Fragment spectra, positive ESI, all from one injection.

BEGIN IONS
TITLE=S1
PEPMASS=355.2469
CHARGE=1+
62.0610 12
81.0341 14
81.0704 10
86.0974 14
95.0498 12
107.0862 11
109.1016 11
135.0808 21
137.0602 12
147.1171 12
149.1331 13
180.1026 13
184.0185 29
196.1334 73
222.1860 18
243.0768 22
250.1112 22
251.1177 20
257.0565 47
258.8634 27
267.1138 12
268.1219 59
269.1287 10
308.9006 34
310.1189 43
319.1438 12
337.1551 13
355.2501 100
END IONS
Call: Small ions: 149.1331 C11H17+, 147.1171 C11H15+, 135.0808 C9H11O+, 109.1016 C8H13+, 107.0862 C8H11+, 95.0498 C6H7O+, 86.0974 C5H12N+, 81.0704 C6H9+, 81.0341 C5H5O+. Possible markers: 86.0974 (leucine or isoleucine immonium). Observed at 709 s.

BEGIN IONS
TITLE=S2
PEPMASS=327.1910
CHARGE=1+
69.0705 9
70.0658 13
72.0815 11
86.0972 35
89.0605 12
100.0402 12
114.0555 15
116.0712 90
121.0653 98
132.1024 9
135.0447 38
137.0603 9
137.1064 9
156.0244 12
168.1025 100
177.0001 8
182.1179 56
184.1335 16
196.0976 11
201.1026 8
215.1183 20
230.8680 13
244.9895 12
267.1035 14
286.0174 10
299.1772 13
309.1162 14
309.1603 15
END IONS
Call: Tentative formulas, best first: C16H27N2O5+ (75% of fragment height). Small ions: 132.1024 C6H14NO2+, 121.0653 C8H9O+, 116.0712 C5H10NO2+, 114.0555 C5H8NO2+, 100.0402 C4H6NO2+, 89.0605 C4H9O2+, 86.0972 C5H12N+, 72.0815 C4H10N+, 70.0658 C4H8N+, 69.0705 C5H9+. Possible markers: 86.0972 (leucine or isoleucine immonium). Observed at 709 s.

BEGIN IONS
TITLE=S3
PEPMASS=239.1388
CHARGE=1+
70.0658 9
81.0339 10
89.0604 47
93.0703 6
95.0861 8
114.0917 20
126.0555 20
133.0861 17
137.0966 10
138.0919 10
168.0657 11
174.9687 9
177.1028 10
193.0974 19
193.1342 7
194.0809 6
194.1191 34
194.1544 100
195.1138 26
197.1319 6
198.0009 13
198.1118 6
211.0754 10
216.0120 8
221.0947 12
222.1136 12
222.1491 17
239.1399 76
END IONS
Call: Best ion formula, uncertain: C12H19N2O3+. Observed at 706 s.
Fragment ions: 239.1399: C12H19N2O3+ precursor; 222.1136: C12H16NO3+ (loss of NH3); 195.1138: C10H15N2O2+ (loss of C2H4O); 194.1191: C11H16NO2+ (loss of CH3NO); 193.1342: C11H17N2O+ (loss of CH2O2); 193.0974: C10H13N2O2+ (loss of C2H6O); 177.1028: C10H13N2O+ (loss of C2H6O2); 168.0657: C8H10NO3+ (loss of C4H9N); 138.0919: C8H12NO+ (loss of C4H7NO2); 137.0966: C9H13O+ (loss of C3H6N2O2); 126.0555: C6H8NO2+ (loss of C6H11NO); 114.0917: C6H12NO+ (loss of C6H7NO2); 95.0861: C7H11+ (loss of C5H8N2O3); 93.0703: C7H9+ (loss of C5H10N2O3); 81.0339: C5H5O+ (loss of C7H14N2O2); 70.0658: C4H8N+ (loss of C8H11NO3)

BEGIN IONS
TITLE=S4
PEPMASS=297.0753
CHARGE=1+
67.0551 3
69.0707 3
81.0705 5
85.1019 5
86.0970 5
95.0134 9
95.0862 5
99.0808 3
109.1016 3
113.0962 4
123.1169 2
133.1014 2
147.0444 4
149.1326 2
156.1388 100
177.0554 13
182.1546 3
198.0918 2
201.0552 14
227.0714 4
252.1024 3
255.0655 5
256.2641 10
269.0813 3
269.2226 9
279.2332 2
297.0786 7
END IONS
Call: Small ions: 95.0134 C5H3O2+, 85.1019 C6H13+. Observed at 709 s.

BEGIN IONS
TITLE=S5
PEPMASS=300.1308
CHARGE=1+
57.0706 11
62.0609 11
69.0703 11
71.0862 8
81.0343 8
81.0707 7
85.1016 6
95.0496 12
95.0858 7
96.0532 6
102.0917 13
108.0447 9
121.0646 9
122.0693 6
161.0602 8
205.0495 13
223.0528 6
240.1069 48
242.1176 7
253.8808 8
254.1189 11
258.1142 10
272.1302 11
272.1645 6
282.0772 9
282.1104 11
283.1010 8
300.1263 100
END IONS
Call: Small ions: 108.0447 C6H6NO+, 102.0917 C5H12NO+, 95.0858 C7H11+, 95.0496 C6H7O+, 85.1016 C6H13+, 81.0707 C6H9+, 81.0343 C5H5O+, 71.0862 C5H11+, 69.0703 C5H9+, 62.0609 C2H8NO+, 57.0706 C4H9+. Observed at 708 s.

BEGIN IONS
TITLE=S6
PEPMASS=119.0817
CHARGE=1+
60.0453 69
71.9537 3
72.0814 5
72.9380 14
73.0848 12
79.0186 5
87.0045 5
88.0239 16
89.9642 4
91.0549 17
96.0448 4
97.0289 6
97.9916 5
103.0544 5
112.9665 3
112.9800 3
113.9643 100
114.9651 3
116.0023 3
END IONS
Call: Best ion formula, uncertain: C4H11N2O2+. This ion alone may not settle the call. Some main peaks are unassigned, so the spectrum may be mixed. Observed at 706 s.

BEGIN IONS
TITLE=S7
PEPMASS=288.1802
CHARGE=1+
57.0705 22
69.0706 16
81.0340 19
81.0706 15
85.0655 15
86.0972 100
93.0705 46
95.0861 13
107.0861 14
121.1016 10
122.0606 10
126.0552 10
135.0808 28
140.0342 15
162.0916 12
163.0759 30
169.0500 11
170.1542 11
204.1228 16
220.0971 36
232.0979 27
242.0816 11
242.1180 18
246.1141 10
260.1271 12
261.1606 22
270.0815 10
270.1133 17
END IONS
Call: Small ions: 126.0552 C6H8NO2+, 121.1016 C9H13+, 107.0861 C8H11+, 95.0861 C7H11+, 93.0705 C7H9+, 86.0972 C5H12N+, 85.0655 C5H9O+, 81.0706 C6H9+, 81.0340 C5H5O+, 69.0706 C5H9+, 57.0705 C4H9+. Possible markers: 86.0972 (leucine or isoleucine immonium). Observed at 708 s.

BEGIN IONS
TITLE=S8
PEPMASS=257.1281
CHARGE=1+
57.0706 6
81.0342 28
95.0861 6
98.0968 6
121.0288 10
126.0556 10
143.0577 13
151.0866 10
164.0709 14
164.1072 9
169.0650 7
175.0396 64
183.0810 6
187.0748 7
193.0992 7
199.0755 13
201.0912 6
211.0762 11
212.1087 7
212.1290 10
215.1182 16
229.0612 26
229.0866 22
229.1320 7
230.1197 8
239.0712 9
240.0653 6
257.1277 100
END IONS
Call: Neutral losses: C2H2O to 215.1182, CH3NO to 212.1087. Small ions: 126.0556 C6H8NO2+, 98.0968 C6H12N+, 95.0861 C7H11+, 81.0342 C5H5O+, 57.0706 C4H9+. Observed at 707 s.

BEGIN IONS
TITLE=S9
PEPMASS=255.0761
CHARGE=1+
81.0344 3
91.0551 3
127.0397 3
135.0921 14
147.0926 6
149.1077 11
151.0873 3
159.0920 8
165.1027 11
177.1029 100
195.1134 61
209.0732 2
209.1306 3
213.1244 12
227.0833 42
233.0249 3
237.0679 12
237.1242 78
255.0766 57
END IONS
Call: Best ion formula, uncertain: C14H11N2O3+. The call may need more than this one scan. Some main peaks are unassigned, so the spectrum may be mixed. Observed at 707 s.

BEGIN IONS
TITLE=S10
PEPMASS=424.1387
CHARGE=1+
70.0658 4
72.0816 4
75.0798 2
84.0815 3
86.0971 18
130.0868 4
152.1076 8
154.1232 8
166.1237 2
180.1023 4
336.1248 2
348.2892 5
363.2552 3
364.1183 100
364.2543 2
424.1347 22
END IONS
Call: Tentative formulas, best first: C23H22NO7+ (83% of fragment height); C15H26N3O9S+ (87% of fragment height). Under C23H22NO7+: assigned ions: 364.1183 C21H18NO5+, 180.1023 C10H14NO2+, 152.1076 C9H14NO+, 130.0868 C6H12NO2+, 86.0971 C5H12N+, 72.0816 C4H10N+. Neutral losses: C2H4O2 to 364.1183. Observed at 707 s.

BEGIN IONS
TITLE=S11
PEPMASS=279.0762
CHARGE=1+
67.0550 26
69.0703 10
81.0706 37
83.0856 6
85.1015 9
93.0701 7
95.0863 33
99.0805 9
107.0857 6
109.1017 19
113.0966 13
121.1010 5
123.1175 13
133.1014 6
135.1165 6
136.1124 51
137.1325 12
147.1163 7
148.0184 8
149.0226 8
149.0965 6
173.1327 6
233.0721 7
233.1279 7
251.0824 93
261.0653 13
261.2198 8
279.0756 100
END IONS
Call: Neutral losses: CO to 251.0824. Small ions: 113.0966 C7H13O+, 107.0857 C8H11+, 99.0805 C6H11O+, 95.0863 C7H11+, 93.0701 C7H9+, 85.1015 C6H13+, 83.0856 C6H11+, 81.0706 C6H9+, 69.0703 C5H9+, 67.0550 C5H7+. Observed at 709 s.

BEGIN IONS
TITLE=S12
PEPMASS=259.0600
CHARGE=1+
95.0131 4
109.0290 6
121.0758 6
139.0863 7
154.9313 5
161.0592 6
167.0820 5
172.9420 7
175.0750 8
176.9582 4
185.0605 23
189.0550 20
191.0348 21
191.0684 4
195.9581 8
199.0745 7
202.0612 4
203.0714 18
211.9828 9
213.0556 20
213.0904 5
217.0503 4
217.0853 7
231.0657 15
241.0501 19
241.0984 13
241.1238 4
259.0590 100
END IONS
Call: Tentative formulas, best first: C14H11O5+ (51% of fragment height). Top candidate: [M+H]+ of C14H10O5. Under C14H11O5+: peaks explained: 241.0501 C14H9O4+, 231.0657 C13H11O4+, 217.0503 C12H9O4+, 213.0556 C13H9O3+, 203.0714 C12H11O3+, 191.0348 C10H7O4+, 189.0550 C11H9O3+, 185.0605 C12H9O2+, 109.0290 C6H5O2+, 95.0131 C5H3O2+. Neutral losses: H2O to 241.0501, CO to 231.0657, CH2O2 to 213.0556, C2H2O3 to 185.0605. Observed at 710 s.

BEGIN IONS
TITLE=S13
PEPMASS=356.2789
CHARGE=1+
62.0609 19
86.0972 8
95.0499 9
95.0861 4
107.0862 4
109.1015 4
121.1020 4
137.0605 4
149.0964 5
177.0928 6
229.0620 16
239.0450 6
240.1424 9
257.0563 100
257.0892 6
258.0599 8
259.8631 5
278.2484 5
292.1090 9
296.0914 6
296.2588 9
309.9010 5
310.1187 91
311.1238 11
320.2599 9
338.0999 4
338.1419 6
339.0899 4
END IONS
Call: Small ions: 95.0499 C6H7O+, 86.0972 C5H12N+, 62.0609 C2H8NO+. Observed at 706 s.

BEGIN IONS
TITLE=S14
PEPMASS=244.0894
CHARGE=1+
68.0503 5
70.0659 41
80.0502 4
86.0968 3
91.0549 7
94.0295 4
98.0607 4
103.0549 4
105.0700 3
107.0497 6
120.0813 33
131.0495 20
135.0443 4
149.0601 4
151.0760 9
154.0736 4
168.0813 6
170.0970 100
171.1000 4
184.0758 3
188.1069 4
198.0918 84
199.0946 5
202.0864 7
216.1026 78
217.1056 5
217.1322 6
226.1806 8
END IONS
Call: Small ions: 170.0970 C12H12N+, 91.0549 C7H7+. Observed at 706 s.

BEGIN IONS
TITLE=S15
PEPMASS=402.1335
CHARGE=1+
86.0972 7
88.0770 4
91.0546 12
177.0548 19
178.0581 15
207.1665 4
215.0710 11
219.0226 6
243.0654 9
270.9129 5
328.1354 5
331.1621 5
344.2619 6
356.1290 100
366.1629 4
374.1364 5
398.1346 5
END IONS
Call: Tentative formulas, best first: C24H20NO5+ (55% of fragment height); C16H24N3O7S+ (60% of fragment height). Top candidate: [M+H]+ of C24H19NO5. Under C24H20NO5+: assigned ions: 356.1290 C23H18NO3+, 328.1354 C22H18NO2+, 243.0654 C14H11O4+, 215.0710 C13H11O3+, 177.0548 C10H9O3+, 91.0546 C7H7+, 88.0770 C4H10NO+. Neutral losses: CH2O2 to 356.1290. Observed at 707 s.

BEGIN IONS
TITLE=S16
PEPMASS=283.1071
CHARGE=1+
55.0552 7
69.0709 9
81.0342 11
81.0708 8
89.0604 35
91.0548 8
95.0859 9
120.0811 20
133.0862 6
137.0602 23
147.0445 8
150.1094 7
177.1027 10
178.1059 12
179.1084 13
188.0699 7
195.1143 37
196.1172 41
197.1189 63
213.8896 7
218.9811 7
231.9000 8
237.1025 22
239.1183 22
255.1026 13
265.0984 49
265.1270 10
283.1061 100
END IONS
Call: Neutral losses: H2O to 265.0984, CO2 to 239.1183, CH2O2 to 237.1025. Small ions: 133.0862 C6H13O3+, 120.0811 C8H10N+, 95.0859 C7H11+, 91.0548 C7H7+, 89.0604 C4H9O2+, 81.0708 C6H9+, 81.0342 C5H5O+. Possible markers: 120.0811 (phenylalanine immonium), 89.0604 (polyethylene glycol unit). Observed at 708 s.

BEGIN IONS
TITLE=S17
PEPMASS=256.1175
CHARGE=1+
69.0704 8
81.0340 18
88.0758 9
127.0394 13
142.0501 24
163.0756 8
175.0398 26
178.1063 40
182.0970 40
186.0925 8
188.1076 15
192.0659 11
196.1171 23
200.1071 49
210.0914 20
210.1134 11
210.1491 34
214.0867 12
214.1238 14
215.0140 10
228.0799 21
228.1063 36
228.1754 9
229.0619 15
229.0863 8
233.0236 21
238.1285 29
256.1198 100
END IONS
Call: Neutral losses: CH2O2 to 210.1134. Small ions: 142.0501 C6H8NO3+, 127.0394 C6H7O3+, 88.0758 C4H10NO+, 81.0340 C5H5O+, 69.0704 C5H9+. Observed at 708 s.

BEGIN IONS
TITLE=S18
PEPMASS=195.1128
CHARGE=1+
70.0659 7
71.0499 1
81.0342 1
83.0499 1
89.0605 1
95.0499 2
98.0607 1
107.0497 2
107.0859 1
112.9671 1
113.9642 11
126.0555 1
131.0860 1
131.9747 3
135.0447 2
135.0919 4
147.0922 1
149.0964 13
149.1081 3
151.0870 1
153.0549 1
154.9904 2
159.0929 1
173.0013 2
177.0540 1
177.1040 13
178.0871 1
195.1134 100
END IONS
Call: C10H15N2O2+; most likely C10H14N2O2 as [M+H]+. No structure assigned. Observed at 708 s.
Fragment ions: 195.1134: C10H15N2O2+ precursor; 178.0871: C10H12NO2+ (loss of NH3); 177.1040: C10H13N2O+ (loss of H2O); 159.0929: C10H11N2+ (loss of 2 H2O); 151.0870: C8H11N2O+ (loss of C2H4O); 149.1081: C9H13N2+ (loss of CH2O2); 147.0922: C9H11N2+ (loss of CH4O2); 135.0919: C8H11N2+ (loss of C2H4O2); 135.0447: C8H7O2+ (loss of C2H8N2); 126.0555: C6H8NO2+ (loss of C4H7N); 107.0859: C8H11+ (loss of C2H4N2O2); 107.0497: C7H7O+ (loss of C3H8N2O); 98.0607: C5H8NO+ (loss of C5H7NO); 95.0499: C6H7O+ (loss of C4H8N2O); 83.0499: C5H7O+ (loss of C5H8N2O); 81.0342: C5H5O+ (loss of C5H10N2O); 71.0499: C4H7O+ (loss of C6H8N2O); 70.0659: C4H8N+ (loss of C6H7NO2)

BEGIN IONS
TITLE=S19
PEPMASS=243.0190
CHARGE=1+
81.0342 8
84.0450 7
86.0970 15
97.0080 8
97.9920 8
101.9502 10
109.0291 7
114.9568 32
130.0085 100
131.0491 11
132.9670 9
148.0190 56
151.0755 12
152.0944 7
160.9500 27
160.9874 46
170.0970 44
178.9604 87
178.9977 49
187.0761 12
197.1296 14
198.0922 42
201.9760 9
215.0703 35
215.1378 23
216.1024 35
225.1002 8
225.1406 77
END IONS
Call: Small ions: 109.0291 C6H5O2+, 84.0450 C4H6NO+, 81.0342 C5H5O+. Observed at 708 s.

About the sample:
Source given for the study: cereal vinegar sediment (food)
Instrument: Q Exactive HF-X
Sample metadata: method: positive mode, HSS T3, Q Exactive HF-X; extract: 80% methanol; material: cereal vinegar sediment
Study: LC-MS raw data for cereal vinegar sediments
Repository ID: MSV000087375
